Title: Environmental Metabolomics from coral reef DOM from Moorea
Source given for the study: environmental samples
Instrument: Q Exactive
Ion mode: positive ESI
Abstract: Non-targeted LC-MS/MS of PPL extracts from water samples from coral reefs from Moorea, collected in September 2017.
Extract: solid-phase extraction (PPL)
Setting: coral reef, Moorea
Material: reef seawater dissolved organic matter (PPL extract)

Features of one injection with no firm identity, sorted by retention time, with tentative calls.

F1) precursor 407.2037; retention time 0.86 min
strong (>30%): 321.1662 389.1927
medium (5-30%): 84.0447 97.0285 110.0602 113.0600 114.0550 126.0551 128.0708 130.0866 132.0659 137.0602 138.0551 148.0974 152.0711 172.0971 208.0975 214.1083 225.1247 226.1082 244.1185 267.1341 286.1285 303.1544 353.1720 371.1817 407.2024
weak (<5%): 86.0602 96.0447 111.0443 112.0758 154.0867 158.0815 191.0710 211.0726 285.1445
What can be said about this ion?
Losses from the precursor: H2O to 389.1927, 2 H2O to 371.1817. Candidate ion formulas, none certain: C17H31N2O9+ (score 0.80, explains 100%). If right, neutral C17H30N2O9, [M+H]+. Assuming C17H31N2O9+: assigned ions: 389.1927 C17H29N2O8+, 371.1817 C17H27N2O7+, 353.1720 C17H25N2O6+, 321.1662 C13H25N2O7+, 303.1544 C13H23N2O6+, 286.1285 C13H20NO6+, 285.1445 C13H21N2O5+, 244.1185 C11H18NO5+, 226.1082 C11H16NO4+, 225.1247 C11H17N2O3+, 214.1083 C10H16NO4+, 211.0726 C9H11N2O4+, 208.0975 C11H14NO3+, 191.0710 C11H11O3+, 172.0971 C8H14NO3+, 158.0815 C7H12NO3+, 154.0867 C8H12NO2+, 152.0711 C8H10NO2+, 148.0974 C6H14NO3+, 138.0551 C7H8NO2+, 137.0602 C8H9O2+, 132.0659 C5H10NO3+, 130.0866 C6H12NO2+, 128.0708 C6H10NO2+, 126.0551 C6H8NO2+, 114.0550 C5H8NO2+, 113.0600 C6H9O2+, 112.0758 C6H10NO+, 111.0443 C6H7O2+, 110.0602 C6H8NO+, 97.0285 C5H5O2+, 96.0447 C5H6NO+, 86.0602 C4H8NO+, 84.0447 C4H6NO+. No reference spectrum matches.

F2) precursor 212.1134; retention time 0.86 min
strong (>30%): 85.0287 [C4H5O2+] 127.0392 [C6H7O3+ loss of CH11NO3] 145.0498 [C6H9O4+ loss of CH9NO2]
medium (5-30%): 97.0286 [C5H5O2+] 99.0442 [C5H7O2+] 163.0604 [C6H11O5+ loss of CH7NO] 180.0874 [C6H14NO5+ loss of CH4O] 194.0814
weak (<5%): 89.0598 [C4H9O2+] 91.0391 117.0548 152.0708 195.0289
What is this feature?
[M+NH4]+ of C7H14O6; a weak lead is Methyl beta-galactoside, COC1OC(CO)C(O)C(O)C1O or something close to it. Likely class: Organooxygen compounds.
Chance of each structure for C7H14O6 [M+NH4]+: Methyl beta-galactoside, COC1OC(CO)C(O)C(O)C1O: 0.50; 1-(5-hydroxy-4-methoxy-1,3-dioxan-2-yl)ethane-1,2-diol, COC1OC(C(O)CO)OCC1O: 0.11; something else: 0.39

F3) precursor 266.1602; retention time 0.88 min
strong (>30%): 97.0286 [C5H5O2+] 103.0392 [C4H7O3+] 115.0392 [C5H7O3+] 120.0658 [C4H10NO3+] 198.1129 [C10H16NO3+ loss of CH8O3] 206.1182 220.0981 234.0977 248.0917 248.1299
medium (5-30%): 84.0445 [C4H6NO+] 85.0287 [C4H5O2+] 86.0316 99.0446 [C5H7O2+] 101.0596 [C5H9O2+] 102.0556 [C4H8NO2+] 111.0443 [C6H7O2+] 112.0396 [C5H6NO2+] 113.0607 [C6H9O2+] 114.0557 [C5H8NO2+] 125.0240 [C6H5O3+] 125.0714 126.0551 [C6H8NO2+] 127.0393 [C6H7O3+] 139.0392 [C7H7O3+] 156.0659 180.0652 184.0609 195.0926 198.0758 204.1021 206.0820 216.0870 222.1119 238.1069 248.1669
What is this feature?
Best ion formula, uncertain: C11H24NO6+. A better scan would help confirm this.

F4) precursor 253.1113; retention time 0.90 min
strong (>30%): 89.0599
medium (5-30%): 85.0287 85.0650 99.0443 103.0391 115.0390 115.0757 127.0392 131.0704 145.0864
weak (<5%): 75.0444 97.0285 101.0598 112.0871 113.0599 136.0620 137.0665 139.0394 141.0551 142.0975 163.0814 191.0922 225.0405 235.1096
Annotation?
Small ions: 145.0864 C7H13O3+, 131.0704 C6H11O3+, 115.0757 C6H11O2+, 103.0391 C4H7O3+, 89.0599 C4H9O2+, 85.0650 C5H9O+. Candidate ion formulas, none certain: C10H21O5S+ (score 0.09, explains 80%). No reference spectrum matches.

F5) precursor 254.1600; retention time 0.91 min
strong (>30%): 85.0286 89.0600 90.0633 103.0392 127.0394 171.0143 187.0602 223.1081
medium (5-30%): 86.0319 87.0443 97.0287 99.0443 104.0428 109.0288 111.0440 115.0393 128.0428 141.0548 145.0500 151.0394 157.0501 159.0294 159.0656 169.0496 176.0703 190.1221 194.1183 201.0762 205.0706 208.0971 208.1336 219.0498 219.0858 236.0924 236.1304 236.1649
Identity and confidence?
Small ions: 89.0600 C4H9O2+. Formula: undetermined. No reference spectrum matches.

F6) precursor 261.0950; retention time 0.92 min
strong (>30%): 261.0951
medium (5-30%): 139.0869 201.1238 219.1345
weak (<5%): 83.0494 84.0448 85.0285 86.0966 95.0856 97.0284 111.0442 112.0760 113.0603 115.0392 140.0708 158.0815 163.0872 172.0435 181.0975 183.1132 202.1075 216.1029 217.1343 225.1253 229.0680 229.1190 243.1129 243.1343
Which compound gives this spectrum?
Best ion formula, uncertain: C9H18NaO7+.

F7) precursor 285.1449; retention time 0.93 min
strong (>30%): 285.1449 [C13H21N2O5+ (precursor)]
medium (5-30%): 97.0286 [C5H5O2+] 152.0567 153.0613 197.0925 [C9H13N2O3+ loss of C4H8O2] 239.1036 [C11H15N2O4+ loss of C2H6O] 239.1400 [C12H19N2O3+ loss of CH2O2] 252.1106 [C12H16N2O4+•] 270.1214 [C12H18N2O5+•]
weak (<5%): 83.0490 [C5H7O+] 85.0284 93.0698 [C7H9+] 95.0493 [C6H7O+] 109.0644 111.0440 [C6H7O2+] 112.0760 [C6H10NO+] 128.0703 [C6H10NO2+] 138.0546 [C7H8NO2+] 138.0915 [C8H12NO+] 151.0393 152.0695 164.0705 [C9H10NO2+] 168.0667 179.0332 180.1017 [C10H14NO2+] 193.0520 195.1126 [C10H15N2O2+ loss of C3H6O3] 224.1159 [C11H16N2O3+•] 225.0889 225.1243 [C11H17N2O3+ (piece *N=C1CC(O)(CO)CC(NC=CC)=C1OC)] 226.1311 [C11H18N2O3+•] 241.1545 [C12H21N2O3+ loss of CO2] 241.1913 253.1203 267.0981 267.1346 [C13H19N2O4+ loss of H2O]
What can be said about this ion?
[M+H]+ of C13H20N2O5, probably Palythene, CC=CNC1=C(OC)C(=NCC(=O)O)CC(O)(CO)C1. Likely class: Carboxylic acids and derivatives.
Chance of each structure for C13H20N2O5 [M+H]+: Palythene, CC=CNC1=C(OC)C(=NCC(=O)O)CC(O)(CO)C1: 0.72; something else: 0.28

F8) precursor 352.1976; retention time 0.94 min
strong (>30%): 352.1960 [C15H30NO8+ (precursor)]
medium (5-30%): 85.0287 [C4H5O2+] 97.0287 [C5H5O2+] 115.0392 [C5H7O3+] 133.0499 [C5H9O4+] 174.1127 [C8H16NO3+]
weak (<5%): 83.0494 [C5H7O+] 84.0446 [C4H6NO+] 86.0967 [C5H12N+] 87.0442 [C4H7O2+] 98.0602 [C5H8NO+] 99.0441 [C5H7O2+] 101.0597 [C5H9O2+] 110.0602 [C6H8NO+] 111.0446 [C6H7O2+] 126.0550 [C6H8NO2+] 128.0707 [C6H10NO2+] 129.0545 [C6H9O3+] 132.1025 [C6H14NO2+] 144.1019 [C7H14NO2+] 146.0817 [C6H12NO3+] 155.0341 [C7H7O4+] 170.0815 [C8H12NO3+] 179.0344 [C9H7O4+] 188.0920 [C8H14NO4+] 206.1030 [C8H16NO5+] 216.0992 306.1039 308.1591 316.1584 320.1376 320.1710 [C14H26NO7+ loss of CH4O] 334.0984 334.1348 334.1701 335.1244
Identity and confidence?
Best ion formula, uncertain: C15H30NO8+. A better scan would help confirm this.

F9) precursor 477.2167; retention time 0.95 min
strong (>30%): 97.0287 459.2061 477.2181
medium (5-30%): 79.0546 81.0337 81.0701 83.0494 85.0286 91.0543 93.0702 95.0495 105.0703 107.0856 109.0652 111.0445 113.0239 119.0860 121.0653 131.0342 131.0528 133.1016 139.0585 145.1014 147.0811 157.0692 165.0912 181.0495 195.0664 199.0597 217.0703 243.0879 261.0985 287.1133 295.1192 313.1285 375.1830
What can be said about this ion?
Losses from the precursor: H2O to 459.2061. Small ions: 145.1014 C11H13+, 133.1016 C10H13+, 131.0342 C5H7O4+, 121.0653 C8H9O+, 119.0860 C9H11+, 113.0239 C5H5O3+, 111.0445 C6H7O2+, 109.0652 C7H9O+, 107.0856 C8H11+, 105.0703 C8H9+, 97.0287 C5H5O2+, 95.0495 C6H7O+, 93.0702 C7H9+, 91.0543 C7H7+, 85.0286 C4H5O2+, 83.0494 C5H7O+, 81.0701 C6H9+, 81.0337 C5H5O+, 79.0546 C6H7+. Candidate ion formulas, none certain: C22H37O9S+ (score 0.22, explains 100%). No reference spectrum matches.

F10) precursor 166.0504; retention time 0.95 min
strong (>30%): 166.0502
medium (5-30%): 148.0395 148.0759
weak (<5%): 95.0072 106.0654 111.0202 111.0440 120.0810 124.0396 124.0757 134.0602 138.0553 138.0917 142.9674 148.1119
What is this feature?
Best ion formula, uncertain: C8H8NO3+.

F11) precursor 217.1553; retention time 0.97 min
strong (>30%): 217.1550 [C10H21N2O3+ (precursor)]
weak (<5%): 76.0396 [C2H6NO2+] 79.0544 [C6H7+] 81.0701 [C6H9+] 83.0494 [C5H7O+] 85.0399 [C3H5N2O+] 93.0701 [C7H9+] 95.0492 [C6H7O+] 102.0186 [C3H4NO3+] 109.0650 [C7H9O+] 111.0442 [C6H7O2+] 111.0807 [C7H11O+] 112.0755 [C6H10NO+] 114.0550 [C5H8NO2+] 125.0239 130.0863 [C6H12NO2+ loss of C4H9NO] 137.0603 139.0389 155.0703 158.0815 [C7H12NO3+ loss of C3H9N] 171.0293 172.0763 173.0837
What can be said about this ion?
Best ion formula, uncertain: C10H21N2O3+.

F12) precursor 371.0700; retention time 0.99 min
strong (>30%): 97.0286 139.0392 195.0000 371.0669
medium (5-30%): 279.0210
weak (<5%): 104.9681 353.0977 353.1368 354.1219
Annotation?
Small ions: 139.0392 C7H7O3+, 97.0286 C5H5O2+. Formula: undetermined. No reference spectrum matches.

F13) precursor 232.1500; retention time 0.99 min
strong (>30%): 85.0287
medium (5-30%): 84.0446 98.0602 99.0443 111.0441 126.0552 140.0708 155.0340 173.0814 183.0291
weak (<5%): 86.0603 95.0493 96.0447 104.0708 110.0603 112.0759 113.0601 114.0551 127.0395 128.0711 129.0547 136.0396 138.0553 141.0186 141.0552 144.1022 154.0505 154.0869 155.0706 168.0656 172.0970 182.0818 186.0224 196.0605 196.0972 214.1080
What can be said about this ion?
Small ions: 84.0446 C4H6NO+. Formula: undetermined. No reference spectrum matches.

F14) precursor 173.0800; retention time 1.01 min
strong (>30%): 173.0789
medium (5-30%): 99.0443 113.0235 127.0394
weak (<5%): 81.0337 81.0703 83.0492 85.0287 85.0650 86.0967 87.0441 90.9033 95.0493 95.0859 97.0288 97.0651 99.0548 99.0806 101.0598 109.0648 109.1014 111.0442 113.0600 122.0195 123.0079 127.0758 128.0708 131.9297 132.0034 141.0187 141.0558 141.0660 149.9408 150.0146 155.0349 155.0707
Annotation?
Losses from the precursor: C2H4O2 to 113.0600. Small ions: 141.0660 C6H9N2O2+, 128.0708 C6H10NO2+, 127.0758 C7H11O2+, 127.0394 C6H7O3+, 113.0600 C6H9O2+, 113.0235 C5H5O3+, 111.0442 C6H7O2+, 99.0548 C4H7N2O+, 99.0443 C5H7O2+, 97.0288 C5H5O2+, 95.0859 C7H11+, 95.0493 C6H7O+, 85.0650 C5H9O+, 85.0287 C4H5O2+, 83.0492 C5H7O+, 81.0337 C5H5O+. Formula: undetermined. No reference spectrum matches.

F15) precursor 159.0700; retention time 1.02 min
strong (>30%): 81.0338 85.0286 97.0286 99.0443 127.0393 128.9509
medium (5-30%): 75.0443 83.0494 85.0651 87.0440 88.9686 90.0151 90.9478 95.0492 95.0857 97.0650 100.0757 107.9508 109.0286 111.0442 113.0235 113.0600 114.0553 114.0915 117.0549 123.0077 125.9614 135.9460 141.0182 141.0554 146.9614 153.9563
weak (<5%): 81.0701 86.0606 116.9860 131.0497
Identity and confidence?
Likely inorganic or metal-containing ion. A better scan would help confirm this.
